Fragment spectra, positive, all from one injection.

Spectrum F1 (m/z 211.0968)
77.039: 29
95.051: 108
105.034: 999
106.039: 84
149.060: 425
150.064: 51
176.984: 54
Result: [M+H]+ of C11H14O4, probably 2-(2-Hydroxyethoxy)ethyl benzoate, O=C(OCCOCCO)c1ccccc1. Likely class: Benzene and substituted derivatives. Elutes at 0.2 min.
Chance of each structure for C11H14O4 [M+H]+: 2-(2-Hydroxyethoxy)ethyl benzoate, O=C(OCCOCCO)c1ccccc1 (0.75) | other (0.25)
Peak assignments: 149.060 C9H9O2+ (piece *CCOC(=O)c1ccccc1) | 105.034 C7H5O+ benzoyl | 95.051 C6H7O+ (loss of C5H8O3)

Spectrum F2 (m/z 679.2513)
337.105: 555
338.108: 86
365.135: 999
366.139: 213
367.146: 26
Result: Candidate ion formulas, none certain: C40H39O10+, score 0.12. Elutes at 0.2 min.

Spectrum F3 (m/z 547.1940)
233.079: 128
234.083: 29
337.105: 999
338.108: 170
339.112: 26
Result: Candidate ion formulas, none certain: C26H31N2O11+, score 0.10. Elutes at 0.2 min.

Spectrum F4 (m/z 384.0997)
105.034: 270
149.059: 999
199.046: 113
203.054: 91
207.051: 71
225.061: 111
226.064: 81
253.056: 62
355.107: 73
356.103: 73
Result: No annotation. Elutes at 0.2 min.

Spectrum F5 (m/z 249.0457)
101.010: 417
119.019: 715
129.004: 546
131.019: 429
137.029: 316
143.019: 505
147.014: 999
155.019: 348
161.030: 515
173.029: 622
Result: Likely calcium adduct ion: CaC11H14N2Cl+. Elutes at 0.2 min.

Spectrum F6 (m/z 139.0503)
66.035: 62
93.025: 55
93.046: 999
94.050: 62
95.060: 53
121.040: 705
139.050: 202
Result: [M+H]+ of C6H6N2O2, probably Urocanic acid, O=C(O)C=Cc1cnc[nH]1. Likely class: Azoles. Elutes at 0.3 min.
Chance of each structure for C6H6N2O2 [M+H]+: Urocanic acid, O=C(O)C=Cc1cnc[nH]1 (0.88) | other (0.12)
Peak assignments: 139.050 C6H7N2O2+ precursor | 121.040 C6H5N2O+ (loss of H2O) | 95.060 C5H7N2+ (loss of CO2) | 93.046 C5H5N2+ (loss of CH2O2) | 66.035 C4H4N+ (loss of C2H3NO2)

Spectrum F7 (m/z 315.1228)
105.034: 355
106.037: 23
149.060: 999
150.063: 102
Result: [M+H]+ of C18H18O5; best candidate, uncertain: Diethylene glycol dibenzoate, O=C(OCCOCCOC(=O)c1ccccc1)c1ccccc1. Elutes at 0.5 min.
Chance of each structure for C18H18O5 [M+H]+: Diethylene glycol dibenzoate, O=C(OCCOCCOC(=O)c1ccccc1)c1ccccc1 (0.56) | other (0.44)
Peak assignments: 149.060 C9H9O2+ (loss of C9H10O3) | 105.034 C7H5O+

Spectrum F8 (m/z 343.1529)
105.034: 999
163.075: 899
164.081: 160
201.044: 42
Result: [M+H]+ of C20H22O5; best candidate, uncertain: Di(propylene glycol) dibenzoate, CC(COCC(C)OC(=O)c1ccccc1)OC(=O)c1ccccc1. Likely class: Benzene and substituted derivatives. Elutes at 0.6 min.
Chance of each structure for C20H22O5 [M+H]+: Di(propylene glycol) dibenzoate, CC(COCC(C)OC(=O)c1ccccc1)OC(=O)c1ccccc1 (0.61) | 2-(2-benzoyloxypropoxy)propyl benzoate, CC(COC(=O)c1ccccc1)OCC(C)OC(=O)c1ccccc1 (0.11) | 3-(3-benzoyloxypropoxy)propyl benzoate, O=C(OCCCOCCCOC(=O)c1ccccc1)c1ccccc1 (0.10) | 2-(1-benzoyloxypropan-2-yloxy)propyl benzoate, CC(COC(=O)c1ccccc1)OC(C)COC(=O)c1ccccc1 (0.09) | other (0.09)
Peak assignments: 163.075 C10H11O2+ (loss of C10H12O3) | 105.034 C7H5O+

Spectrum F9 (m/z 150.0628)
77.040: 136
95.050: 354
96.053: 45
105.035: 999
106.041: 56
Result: The ion is C9H9O2+. The selected precursor is its M+1 isotope peak. Elutes at 0.6 min.

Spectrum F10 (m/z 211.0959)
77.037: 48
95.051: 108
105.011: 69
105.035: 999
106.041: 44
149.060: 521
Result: [M+H]+ of C11H14O4, probably 2-(2-Hydroxyethoxy)ethyl benzoate, O=C(OCCOCCO)c1ccccc1. Likely class: Benzene and substituted derivatives. Elutes at 0.7 min.
Chance of each structure for C11H14O4 [M+H]+: 2-(2-Hydroxyethoxy)ethyl benzoate, O=C(OCCOCCO)c1ccccc1 (0.74) | other (0.26)
Peak assignments: 149.060 C9H9O2+ (piece *CCOC(=O)c1ccccc1) | 105.035 C7H5O+ benzoyl | 95.051 C6H7O+ (loss of C5H8O3) | 77.037 C6H5+ phenyl

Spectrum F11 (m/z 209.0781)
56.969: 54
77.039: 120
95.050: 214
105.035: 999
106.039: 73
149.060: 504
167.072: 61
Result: Ion formula probably C9H14NaO4+. This scan alone may not settle the call. Elutes at 0.8 min.
Peak assignments: 167.072 C9H11O3+ (loss of H3NaO) | 149.060 C9H9O2+ (loss of H5NaO2) | 105.035 C7H5O+ (loss of C2H9NaO3) | 95.050 C6H7O+ (loss of C3H7NaO3) | 77.039 C6H5+ (loss of C3H9NaO4)

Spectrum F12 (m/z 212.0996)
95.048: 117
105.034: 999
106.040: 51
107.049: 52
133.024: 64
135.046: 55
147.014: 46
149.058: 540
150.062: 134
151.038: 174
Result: [M+H]+ of C11H14O4, probably 2-(2-Hydroxyethoxy)ethyl benzoate, O=C(OCCOCCO)c1ccccc1. Likely class: Benzene and substituted derivatives. The selected precursor is its M+1 isotope peak. Elutes at 0.9 min.

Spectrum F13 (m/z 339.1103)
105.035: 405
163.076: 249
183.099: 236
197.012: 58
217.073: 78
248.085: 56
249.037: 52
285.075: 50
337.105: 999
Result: [M+Na]+ of C18H18O5; best candidate, uncertain: Diethylene glycol dibenzoate, O=C(OCCOCCOC(=O)c1ccccc1)c1ccccc1. The selected precursor is its M+2 isotope peak. Elutes at 1.0 min.

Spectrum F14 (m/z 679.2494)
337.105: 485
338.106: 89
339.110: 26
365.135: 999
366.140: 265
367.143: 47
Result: Candidate ion formulas, none certain: C29H43O18+, score 0.16. Elutes at 1.2 min.

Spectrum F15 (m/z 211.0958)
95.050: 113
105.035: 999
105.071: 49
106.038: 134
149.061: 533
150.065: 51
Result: [M+H]+ of C11H14O4, probably 2-(2-Hydroxyethoxy)ethyl benzoate, O=C(OCCOCCO)c1ccccc1. Likely class: Benzene and substituted derivatives. Elutes at 1.3 min.
Chance of each structure for C11H14O4 [M+H]+: 2-(2-Hydroxyethoxy)ethyl benzoate, O=C(OCCOCCO)c1ccccc1 (0.75) | other (0.25)
Peak assignments: 149.061 C9H9O2+ (piece *CCOC(=O)c1ccccc1) | 105.071 C8H9+ (loss of C3H6O4) | 105.035 C7H5O+ benzoyl | 95.050 C6H7O+ (loss of C5H8O3)

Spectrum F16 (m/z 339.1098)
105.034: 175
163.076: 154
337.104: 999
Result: [M+Na]+ of C18H18O5; best candidate, uncertain: Diethylene glycol dibenzoate, O=C(OCCOCCOC(=O)c1ccccc1)c1ccccc1. The selected precursor is its M+2 isotope peak. Elutes at 1.6 min.

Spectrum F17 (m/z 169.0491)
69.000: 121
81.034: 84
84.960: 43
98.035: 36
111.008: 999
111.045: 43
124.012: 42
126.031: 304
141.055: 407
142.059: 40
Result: [M+H]+ of C8H8O4; best candidate, uncertain: 2,6-Dimethoxyquinone, COC1=CC(=O)C=C(OC)C1=O. Likely class: Organooxygen compounds. Elutes at 1.8 min.
Chance of each structure for C8H8O4 [M+H]+: 2,6-Dimethoxyquinone, COC1=CC(=O)C=C(OC)C1=O (0.60) | 2,5-Dimethoxy-1,4-benzoquinone, COC1=CC(=O)C(OC)=CC1=O (0.14) | 4,5-dimethoxycyclohexa-3,5-diene-1,2-dione, COC1=CC(=O)C(=O)C=C1OC (0.05) | 3,5-dimethoxycyclohexa-3,5-diene-1,2-dione, COC1=CC(=O)C(=O)C(OC)=C1 (0.04) | other (0.17)
Peak assignments: 141.055 C7H9O3+ (loss of CO) | 111.045 C6H7O2+ (loss of C2H2O2) | 111.008 C5H3O3+ (loss of C3H6O) | 81.034 C5H5O+ (loss of C3H4O3)

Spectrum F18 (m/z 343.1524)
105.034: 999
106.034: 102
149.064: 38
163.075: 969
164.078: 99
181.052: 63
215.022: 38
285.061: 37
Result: [M+H]+ of C20H22O5; best candidate, uncertain: Di(propylene glycol) dibenzoate, CC(COCC(C)OC(=O)c1ccccc1)OC(=O)c1ccccc1. Likely class: Benzene and substituted derivatives. Elutes at 1.8 min.
Chance of each structure for C20H22O5 [M+H]+: Di(propylene glycol) dibenzoate, CC(COCC(C)OC(=O)c1ccccc1)OC(=O)c1ccccc1 (0.60) | 2-(2-benzoyloxypropoxy)propyl benzoate, CC(COC(=O)c1ccccc1)OCC(C)OC(=O)c1ccccc1 (0.11) | 3-(3-benzoyloxypropoxy)propyl benzoate, O=C(OCCCOCCCOC(=O)c1ccccc1)c1ccccc1 (0.10) | 2-(1-benzoyloxypropan-2-yloxy)propyl benzoate, CC(COC(=O)c1ccccc1)OC(C)COC(=O)c1ccccc1 (0.09) | other (0.10)
Peak assignments: 181.052 C9H9O4+ (loss of C11H14O) | 163.075 C10H11O2+ (loss of C10H12O3) | 105.034 C7H5O+

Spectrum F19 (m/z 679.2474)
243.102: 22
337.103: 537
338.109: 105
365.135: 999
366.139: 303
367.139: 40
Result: Candidate ion formulas, none certain: C29H43O18+, score 0.26. Elutes at 1.8 min.

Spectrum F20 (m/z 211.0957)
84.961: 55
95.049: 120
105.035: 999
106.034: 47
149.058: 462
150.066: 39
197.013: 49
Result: [M+H]+ of C11H14O4, probably 2-(2-Hydroxyethoxy)ethyl benzoate, O=C(OCCOCCO)c1ccccc1. Likely class: Benzene and substituted derivatives. Elutes at 2.0 min.
Chance of each structure for C11H14O4 [M+H]+: 2-(2-Hydroxyethoxy)ethyl benzoate, O=C(OCCOCCO)c1ccccc1 (0.75) | other (0.25)
Peak assignments: 149.058 C9H9O2+ (piece *CCOC(=O)c1ccccc1) | 105.035 C7H5O+ benzoyl | 95.049 C6H7O+ (loss of C5H8O3)

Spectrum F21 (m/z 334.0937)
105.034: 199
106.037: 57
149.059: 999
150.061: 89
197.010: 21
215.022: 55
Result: Unassigned. Elutes at 2.0 min.

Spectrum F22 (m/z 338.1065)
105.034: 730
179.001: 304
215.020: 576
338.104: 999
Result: Ion formula probably C18H18NaO5+. The selected precursor is its M+1 isotope peak. Elutes at 2.0 min.

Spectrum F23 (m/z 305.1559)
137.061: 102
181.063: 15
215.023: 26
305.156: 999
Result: [M+Na]+ of C12H26O7, probably Hexaethylene glycol, OCCOCCOCCOCCOCCOCCO. This ion alone may not settle the call. Elutes at 2.0 min.
Peak assignments: 305.156 C12H26NaO7+ precursor | 137.061 C8H9O2+ (loss of C4H17NaO5)

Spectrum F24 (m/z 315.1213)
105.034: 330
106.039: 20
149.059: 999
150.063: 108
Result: [M+H]+ of C18H18O5, probably Diethylene glycol dibenzoate, O=C(OCCOCCOC(=O)c1ccccc1)c1ccccc1. This scan alone may not settle the call. Elutes at 2.1 min.
Chance of each structure for C18H18O5 [M+H]+: Diethylene glycol dibenzoate, O=C(OCCOCCOC(=O)c1ccccc1)c1ccccc1 (0.81) | other (0.19)
Peak assignments: 149.059 C9H9O2+ (piece *CCOC(=O)c1ccccc1) | 105.034 C7H5O+ benzoyl

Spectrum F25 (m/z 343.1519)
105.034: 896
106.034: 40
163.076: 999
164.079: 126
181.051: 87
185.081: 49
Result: [M+H]+ of C20H22O5; best candidate, uncertain: Di(propylene glycol) dibenzoate, CC(COCC(C)OC(=O)c1ccccc1)OC(=O)c1ccccc1. Likely class: Benzene and substituted derivatives. Elutes at 2.3 min.
Chance of each structure for C20H22O5 [M+H]+: Di(propylene glycol) dibenzoate, CC(COCC(C)OC(=O)c1ccccc1)OC(=O)c1ccccc1 (0.61) | 2-(2-benzoyloxypropoxy)propyl benzoate, CC(COC(=O)c1ccccc1)OCC(C)OC(=O)c1ccccc1 (0.11) | 3-(3-benzoyloxypropoxy)propyl benzoate, O=C(OCCCOCCCOC(=O)c1ccccc1)c1ccccc1 (0.10) | 2-(1-benzoyloxypropan-2-yloxy)propyl benzoate, CC(COC(=O)c1ccccc1)OC(C)COC(=O)c1ccccc1 (0.09) | other (0.09)
Peak assignments: 185.081 C9H13O4+ (loss of C11H10O) | 181.051 C9H9O4+ (loss of C11H14O) | 163.076 C10H11O2+ (loss of C10H12O3) | 105.034 C7H5O+

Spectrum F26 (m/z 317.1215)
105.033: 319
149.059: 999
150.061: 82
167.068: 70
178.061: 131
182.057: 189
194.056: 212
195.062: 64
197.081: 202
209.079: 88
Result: [M+H]+ of C18H18O5; best candidate, uncertain: Diethylene glycol dibenzoate, O=C(OCCOCCOC(=O)c1ccccc1)c1ccccc1. The selected precursor is its M+2 isotope peak. Elutes at 2.5 min.

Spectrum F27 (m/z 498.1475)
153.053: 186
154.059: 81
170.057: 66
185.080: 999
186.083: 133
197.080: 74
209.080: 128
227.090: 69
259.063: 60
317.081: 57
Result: Ion formula probably C19H29N3NaO9S+. This ion alone may not settle the call. Elutes at 2.5 min.
Peak assignments: 153.053 C6H10NaO3+

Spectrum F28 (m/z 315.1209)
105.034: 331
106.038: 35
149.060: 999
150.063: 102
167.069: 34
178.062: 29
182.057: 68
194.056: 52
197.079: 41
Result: [M+H]+ of C18H18O5, probably Diethylene glycol dibenzoate, O=C(OCCOCCOC(=O)c1ccccc1)c1ccccc1. This scan alone may not settle the call. Elutes at 2.6 min.
Chance of each structure for C18H18O5 [M+H]+: Diethylene glycol dibenzoate, O=C(OCCOCCOC(=O)c1ccccc1)c1ccccc1 (0.84) | other (0.16)
Peak assignments: 197.079 C10H13O4+ (loss of C8H6O) | 149.060 C9H9O2+ (piece *CCOC(=O)c1ccccc1) | 105.034 C7H5O+ benzoyl

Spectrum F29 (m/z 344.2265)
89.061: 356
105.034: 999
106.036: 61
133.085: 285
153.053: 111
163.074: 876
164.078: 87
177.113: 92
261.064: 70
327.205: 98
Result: [M+NH4]+ of C14H30O8, probably heptaethylene glycol, OCCOCCOCCOCCOCCOCCOCCO. Likely class: Organooxygen compounds. Elutes at 2.6 min.
Chance of each structure for C14H30O8 [M+NH4]+: heptaethylene glycol, OCCOCCOCCOCCOCCOCCOCCO (0.88) | other (0.12)
Peak assignments: 327.205 C14H31O8+ (loss of NH3) | 177.113 C8H17O4+ (piece *CCOCCOCCOCCO) | 163.074 C10H11O2+ (loss of C4H23NO6) | 133.085 C6H13O3+ (piece *CCOCCOCCO) | 105.034 C7H5O+ | 89.061 C4H9O2+ (piece *CCOCCO)

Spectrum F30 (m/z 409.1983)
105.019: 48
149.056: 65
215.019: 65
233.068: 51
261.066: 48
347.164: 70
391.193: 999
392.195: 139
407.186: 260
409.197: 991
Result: Unassigned. Elutes at 2.7 min.

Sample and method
Source: Homo sapiens
MS platform: maXis
Preparation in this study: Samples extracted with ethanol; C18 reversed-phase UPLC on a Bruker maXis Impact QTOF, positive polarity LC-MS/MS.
Sample metadata: method: C18 RP-UPLC maXis Impact positive mode; material: skin swab; clinical group: healthy late preterm infant
MassIVE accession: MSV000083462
